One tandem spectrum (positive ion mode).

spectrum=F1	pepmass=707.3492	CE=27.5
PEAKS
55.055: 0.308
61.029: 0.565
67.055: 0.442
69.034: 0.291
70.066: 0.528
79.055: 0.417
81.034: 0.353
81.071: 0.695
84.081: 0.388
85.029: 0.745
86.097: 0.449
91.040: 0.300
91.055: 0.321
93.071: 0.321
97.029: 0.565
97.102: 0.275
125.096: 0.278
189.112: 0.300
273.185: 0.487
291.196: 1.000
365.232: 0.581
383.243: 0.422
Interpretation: Neutral losses: C12H20O10 to 383.243. Fragments with one fitting formula: 125.096 C8H13O+, 97.102 C7H13+, 97.029 C5H5O2+, 93.071 C7H9+, 91.055 C7H7+, 91.040 C3H7O3+, 86.097 C5H12N+, 85.029 C4H5O2+, 84.081 C5H10N+, 81.034 C5H5O+.

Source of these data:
Organism listed for the study: Begonia cucullata
Mass spectrometer: Q Exactive
Project: Reference metabolome of Begonia cucullata, several tissues, redundant spectra removed
